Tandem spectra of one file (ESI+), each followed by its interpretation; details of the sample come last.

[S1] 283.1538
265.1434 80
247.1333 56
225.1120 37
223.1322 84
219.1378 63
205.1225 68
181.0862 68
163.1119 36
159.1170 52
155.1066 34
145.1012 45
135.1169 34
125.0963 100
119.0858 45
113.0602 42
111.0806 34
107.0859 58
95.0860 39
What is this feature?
C15H23O5+; most likely C15H22O5 as [M+H]+. No structure assigned. Confidence 0.76. Retention 6.5 min.
Annotated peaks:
- 95.0860 = C7H11+
- 107.0859 = C8H11+
- 111.0806 = C7H11O+
- 113.0602 = C6H9O2+
- 119.0858 = C9H11+
- 125.0963 = C8H13O+
- 135.1169 = C10H15+
- 155.1066 = C9H15O2+
- 159.1170 = C12H15+
- 163.1119 = C11H15O+
- 181.0862 = C10H13O3+
- 205.1225 = C13H17O2+ (C2H6O3 lost)
- 219.1378 = C14H19O2+ (CH2O2 + H2O lost)
- 225.1120 = C12H17O4+ (C3H6O lost)
- 247.1333 = C15H19O3+ (2 H2O lost)
- 265.1434 = C15H21O4+ (H2O lost)

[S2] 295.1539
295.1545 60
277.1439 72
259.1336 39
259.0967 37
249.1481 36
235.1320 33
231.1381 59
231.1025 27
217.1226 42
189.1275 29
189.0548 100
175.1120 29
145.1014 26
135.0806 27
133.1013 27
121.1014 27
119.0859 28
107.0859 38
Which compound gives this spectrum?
C16H23O5+; most likely C16H22O5 as [M+H]+. No structure assigned. Confidence 0.86. Retention 6.5 min.
Structure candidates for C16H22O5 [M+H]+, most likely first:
- CC1=C(C=O)OC2OC3(C)CCC4C(C)CCC1C24OO3 19%
- C=C1C(=O)OC2OC3(C)CCC4C(C)CCC1(C)C24OO3 19%
- CC1CCC2C(C)C(=O)OC3OC4(C)CCC1C32C(=O)O4 6%
- CC=C1C(=O)OC2OC3(C)CCC4C(C)CCC1C24OO3 4%
- CC(C=O)=C1CCC(C)(O)C23CC(=O)OC2OCCCC13 3%
- other 49%
Annotated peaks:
- 107.0859 = C8H11+
- 119.0859 = C9H11+
- 135.0806 = C9H11O+
- 175.1120 = C12H15O+
- 189.1275 = C13H17O+
- 217.1226 = C14H17O2+ (C2H6O3 lost)
- 231.1025 = C14H15O3+ (C2H8O2 lost)
- 231.1381 = C15H19O2+ (CH2O2 + H2O lost)
- 249.1481 = C15H21O3+ (CH2O2 lost)
- 259.1336 = C16H19O3+ (2 H2O lost)
- 277.1439 = C16H21O4+ (H2O lost)
- 295.1545 = C16H23O5+ precursor

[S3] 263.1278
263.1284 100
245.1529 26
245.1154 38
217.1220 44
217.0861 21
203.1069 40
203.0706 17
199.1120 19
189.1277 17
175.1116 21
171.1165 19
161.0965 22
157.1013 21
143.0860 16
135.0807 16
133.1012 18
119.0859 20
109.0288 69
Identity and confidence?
C15H19O4+; most likely C15H18O4 as [M+H]+. No structure assigned. Confidence 0.85. Retention 6.5 min.
Annotated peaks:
- 109.0288 = C6H5O2+
- 119.0859 = C9H11+
- 135.0807 = C9H11O+
- 143.0860 = C11H11+
- 157.1013 = C12H13+
- 161.0965 = C11H13O+
- 171.1165 = C13H15+ (C2H4O4 lost)
- 175.1116 = C12H15O+ (C3H4O3 lost)
- 189.1277 = C13H17O+ (C2H2O3 lost)
- 199.1120 = C14H15O+ (CH2O2 + H2O lost)
- 203.0706 = C12H11O3+ (C3H8O lost)
- 203.1069 = C13H15O2+ (C2H4O2 lost)
- 217.0861 = C13H13O3+ (C2H6O lost)
- 217.1220 = C14H17O2+ (CH2O2 lost)
- 263.1284 = C15H19O4+ precursor

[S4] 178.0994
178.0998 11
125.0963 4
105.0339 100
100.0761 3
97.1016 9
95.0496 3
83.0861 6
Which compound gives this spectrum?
[M+H]+ of C8H16ClNO; best candidate, uncertain: 8-chlorooctanamide, NC(=O)CCCCCCCCl. Confidence 0.57. Retention 6.6 min.
Structure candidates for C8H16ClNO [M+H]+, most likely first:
- 8-chlorooctanamide, NC(=O)CCCCCCCCl 57%
- other 43%
Annotated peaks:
- 83.0861 = C6H11+ (C2H6ClNO lost)
- 97.1016 = C7H13+ (CH4ClNO lost)
- 178.0998 = C8H17ClNO+ precursor

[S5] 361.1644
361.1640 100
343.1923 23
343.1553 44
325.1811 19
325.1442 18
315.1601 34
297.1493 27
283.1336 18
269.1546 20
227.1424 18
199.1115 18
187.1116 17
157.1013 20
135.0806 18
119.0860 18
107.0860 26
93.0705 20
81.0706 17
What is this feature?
Ion formula probably C18H26NaO6+. Confidence 0.73. Retention 6.6 min.
Annotated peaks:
- 81.0706 = C6H9+
- 93.0705 = C7H9+
- 107.0860 = C8H11+
- 119.0860 = C9H11+
- 135.0806 = C9H11O+
- 157.1013 = C12H13+
- 187.1116 = C13H15O+
- 199.1115 = C14H15O+
- 269.1546 = C18H21O2+ (H5NaO4 lost)
- 283.1336 = C18H19O3+ (H7NaO3 lost)
- 361.1640 = C18H26NaO6+ precursor

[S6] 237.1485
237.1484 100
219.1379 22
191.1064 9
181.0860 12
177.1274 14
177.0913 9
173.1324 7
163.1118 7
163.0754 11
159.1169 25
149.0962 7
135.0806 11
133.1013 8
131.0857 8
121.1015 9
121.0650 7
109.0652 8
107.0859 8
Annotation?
C14H21O3+; most likely C14H20O3 as [M+H]+. No structure assigned. Confidence 0.89. Retention 6.7 min.
Annotated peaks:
- 107.0859 = C8H11+
- 109.0652 = C7H9O+
- 121.0650 = C8H9O+
- 131.0857 = C10H11+
- 135.0806 = C9H11O+
- 149.0962 = C10H13O+ (C4H8O2 lost)
- 159.1169 = C12H15+ (C2H6O3 lost)
- 163.0754 = C10H11O2+ (C4H10O lost)
- 163.1118 = C11H15O+ (C3H6O2 lost)
- 173.1324 = C13H17+ (CH2O2 + H2O lost)
- 177.0913 = C11H13O2+ (C3H8O lost)
- 177.1274 = C12H17O+ (C2H4O2 lost)
- 181.0860 = C10H13O3+ (C4H8 lost)
- 191.1064 = C12H15O2+ (C2H6O lost)
- 219.1379 = C14H19O2+ (H2O lost)
- 237.1484 = C14H21O3+ precursor

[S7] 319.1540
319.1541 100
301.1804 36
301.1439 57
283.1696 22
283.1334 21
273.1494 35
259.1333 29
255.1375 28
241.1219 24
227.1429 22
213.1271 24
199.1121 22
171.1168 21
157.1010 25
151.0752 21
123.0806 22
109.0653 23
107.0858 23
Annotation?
[M+H]+ of C18H22O5; best candidate, uncertain: Laurycolactone A, CC1=CC(=O)C2(C)C1CC(=O)C1(C)C3C(=O)OC(C3C)C(O)C21. Confidence 0.63. Retention 6.7 min.
Structure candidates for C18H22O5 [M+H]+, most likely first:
- Laurycolactone A, CC1=CC(=O)C2(C)C1CC(=O)C1(C)C3C(=O)OC(C3C)C(O)C21 63%
- 3-hydroxy-5,17-dioxo-4,5-secoestra-2,10-diene-3-oic acid, CC12CCC3C(=CC=C(O)C(=O)O)C(=O)CCC3C1CCC2=O 5%
- CC1=C(C)C2OC1C1(CC(=O)O)C3(C)CC4OC(=O)C21C4(C)C3 4%
- CC12CCC3C(CCC45OC4C(=O)C4OC4C35O)C1CCC2=O 4%
- other 24%
Annotated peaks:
- 107.0858 = C8H11+
- 109.0653 = C7H9O+
- 123.0806 = C8H11O+
- 151.0752 = C9H11O2+
- 157.1010 = C12H13+
- 171.1168 = C13H15+
- 199.1121 = C14H15O+
- 213.1271 = C15H17O+
- 227.1429 = C16H19O+ (C2H4O4 lost)
- 241.1219 = C16H17O2+ (C2H6O3 lost)
- 255.1375 = C17H19O2+ (CH2O2 + H2O lost)
- 259.1333 = C16H19O3+ (C2H4O2 lost)
- 273.1494 = C17H21O3+ (CH2O2 lost)
- 283.1334 = C18H19O3+ (2 H2O lost)
- 301.1439 = C18H21O4+ (H2O lost)
- 319.1541 = C18H23O5+ precursor

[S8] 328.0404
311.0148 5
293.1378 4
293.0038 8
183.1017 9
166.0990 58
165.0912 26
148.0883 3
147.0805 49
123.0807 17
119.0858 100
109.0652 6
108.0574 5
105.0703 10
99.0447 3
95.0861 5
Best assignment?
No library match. Formula candidates: C14H15ClNO4S+ (92% of fragment height). Fragments with one fitting formula: 123.0807 C8H11O+, 119.0858 C9H11+, 109.0652 C7H9O+, 105.0703 C8H9+. Retention 6.7 min.

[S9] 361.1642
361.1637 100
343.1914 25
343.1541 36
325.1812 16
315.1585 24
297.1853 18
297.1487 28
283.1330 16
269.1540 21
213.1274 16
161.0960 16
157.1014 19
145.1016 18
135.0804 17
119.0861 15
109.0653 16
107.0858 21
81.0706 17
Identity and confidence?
Ion formula probably C18H26NaO6+. Confidence 0.73. Retention 6.7 min.
Annotated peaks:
- 81.0706 = C6H9+
- 107.0858 = C8H11+
- 109.0653 = C7H9O+
- 119.0861 = C9H11+
- 135.0804 = C9H11O+
- 157.1014 = C12H13+
- 161.0960 = C11H13O+
- 213.1274 = C15H17O+
- 269.1540 = C18H21O2+ (H5NaO4 lost)
- 283.1330 = C18H19O3+ (H7NaO3 lost)
- 361.1637 = C18H26NaO6+ precursor

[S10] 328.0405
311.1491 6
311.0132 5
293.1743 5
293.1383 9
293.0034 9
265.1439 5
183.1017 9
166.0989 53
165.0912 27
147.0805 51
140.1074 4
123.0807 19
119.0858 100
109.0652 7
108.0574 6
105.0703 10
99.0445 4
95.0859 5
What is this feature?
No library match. Formula candidates: C14H15ClNO4S+ (77% of fragment height). Fragments with one fitting formula: 123.0807 C8H11O+, 119.0858 C9H11+, 109.0652 C7H9O+, 105.0703 C8H9+, 95.0859 C7H11+. Retention 6.8 min.

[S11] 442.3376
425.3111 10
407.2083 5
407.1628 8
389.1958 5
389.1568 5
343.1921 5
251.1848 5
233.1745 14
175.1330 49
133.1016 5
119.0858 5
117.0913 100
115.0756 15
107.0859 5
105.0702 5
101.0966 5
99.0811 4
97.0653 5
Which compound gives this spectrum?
Likely PPG (7), CC(O)COC(C)COC(C)COC(C)COC(C)COC(C)COC(C)CO (C21H44O8, [M+NH4]+). Likely class: Organooxygen compounds. Confidence 0.71. Retention 6.8 min.
Structure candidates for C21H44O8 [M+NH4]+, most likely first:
- PPG (7), CC(O)COC(C)COC(C)COC(C)COC(C)COC(C)COC(C)CO 71%
- CC(O)COCC(C)OCC(C)OCC(C)OCC(C)OCC(C)OCC(C)O 4%
- other 25%
Annotated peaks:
- 97.0653 = C6H9O+
- 99.0811 = C6H11O+
- 101.0966 = C6H13O+
- 105.0702 = C8H9+
- 107.0859 = C8H11+
- 115.0756 = C6H11O2+
- 117.0913 = C6H13O2+
- 119.0858 = C9H11+
- 175.1330 = C9H19O3+
- 233.1745 = C12H25O4+
- 425.3111 = C21H45O8+ (NH3 lost)

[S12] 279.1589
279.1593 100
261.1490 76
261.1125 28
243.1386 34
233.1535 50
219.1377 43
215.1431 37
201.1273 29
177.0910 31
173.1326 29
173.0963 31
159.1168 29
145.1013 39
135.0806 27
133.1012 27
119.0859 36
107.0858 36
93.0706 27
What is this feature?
C16H23O4+; most likely C16H22O4 as [M+H]+. No structure assigned. Confidence 0.89. Retention 6.9 min.
Annotated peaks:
- 93.0706 = C7H9+
- 107.0858 = C8H11+
- 119.0859 = C9H11+
- 135.0806 = C9H11O+
- 159.1168 = C12H15+
- 173.0963 = C12H13O+
- 173.1326 = C13H17+
- 177.0910 = C11H13O2+
- 201.1273 = C14H17O+ (C2H6O3 lost)
- 215.1431 = C15H19O+ (CH2O2 + H2O lost)
- 219.1377 = C14H19O2+ (C2H4O2 lost)
- 233.1535 = C15H21O2+ (CH2O2 lost)
- 243.1386 = C16H19O2+ (2 H2O lost)
- 261.1490 = C16H21O3+ (H2O lost)
- 279.1593 = C16H23O4+ precursor

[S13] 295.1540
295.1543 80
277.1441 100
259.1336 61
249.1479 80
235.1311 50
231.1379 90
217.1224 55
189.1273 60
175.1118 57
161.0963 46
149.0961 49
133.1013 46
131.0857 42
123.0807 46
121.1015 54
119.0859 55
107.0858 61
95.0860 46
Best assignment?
C16H23O5+; most likely C16H22O5 as [M+H]+. No structure assigned. Confidence 0.87. Retention 6.9 min.
Annotated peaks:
- 95.0860 = C7H11+
- 107.0858 = C8H11+
- 119.0859 = C9H11+
- 123.0807 = C8H11O+
- 131.0857 = C10H11+
- 149.0961 = C10H13O+
- 161.0963 = C11H13O+
- 175.1118 = C12H15O+
- 189.1273 = C13H17O+
- 217.1224 = C14H17O2+ (C2H6O3 lost)
- 231.1379 = C15H19O2+ (CH2O2 + H2O lost)
- 259.1336 = C16H19O3+ (2 H2O lost)
- 277.1441 = C16H21O4+ (H2O lost)
- 295.1543 = C16H23O5+ precursor

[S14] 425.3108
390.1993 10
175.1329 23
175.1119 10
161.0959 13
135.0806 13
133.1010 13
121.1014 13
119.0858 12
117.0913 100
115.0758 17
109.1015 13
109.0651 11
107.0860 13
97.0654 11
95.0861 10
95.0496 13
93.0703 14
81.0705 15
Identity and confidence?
Likely PPG (7), CC(O)COC(C)COC(C)COC(C)COC(C)COC(C)COC(C)CO or a close isomer (C21H44O8, [M+H]+). Likely class: Organooxygen compounds. Confidence 0.78. Retention 6.9 min.
Structure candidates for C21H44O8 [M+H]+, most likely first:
- PPG (7), CC(O)COC(C)COC(C)COC(C)COC(C)COC(C)COC(C)CO 28%
- CC(O)COCC(C)OCC(C)OCC(C)OCC(C)OCC(C)OCC(C)O 5%
- OCCCOCCCOCCCOCCCOCCCOCCCOCCCO 4%
- other 63%
Annotated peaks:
- 81.0705 = C6H9+
- 93.0703 = C7H9+
- 95.0496 = C6H7O+
- 95.0861 = C7H11+
- 97.0654 = C6H9O+
- 107.0860 = C8H11+
- 109.0651 = C7H9O+
- 109.1015 = C8H13+
- 115.0758 = C6H11O2+
- 117.0913 = C6H13O2+
- 119.0858 = C9H11+
- 135.0806 = C9H11O+
- 161.0959 = C11H13O+
- 175.1119 = C12H15O+
- 175.1329 = C9H19O3+

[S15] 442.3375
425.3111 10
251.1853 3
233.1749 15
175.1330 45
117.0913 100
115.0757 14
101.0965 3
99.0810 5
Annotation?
Likely PPG (7), CC(O)COC(C)COC(C)COC(C)COC(C)COC(C)COC(C)CO (C21H44O8, [M+NH4]+). Likely class: Organooxygen compounds. Confidence 0.76. Retention 6.9 min.
Structure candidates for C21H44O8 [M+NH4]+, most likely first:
- PPG (7), CC(O)COC(C)COC(C)COC(C)COC(C)COC(C)COC(C)CO 76%
- CC(O)COCC(C)OCC(C)OCC(C)OCC(C)OCC(C)OCC(C)O 4%
- other 20%
Annotated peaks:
- 99.0810 = C6H11O+
- 115.0757 = C6H11O2+
- 117.0913 = C6H13O2+
- 175.1330 = C9H19O3+
- 233.1749 = C12H25O4+
- 425.3111 = C21H45O8+ (NH3 lost)

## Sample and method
Source given for the study: environmental samples
Acquired on: Q Exactive
Preparation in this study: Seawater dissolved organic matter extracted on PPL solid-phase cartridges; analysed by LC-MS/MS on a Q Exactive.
Extract: PPL solid phase extraction
Setting: coastal survey (MBHUI)
Material: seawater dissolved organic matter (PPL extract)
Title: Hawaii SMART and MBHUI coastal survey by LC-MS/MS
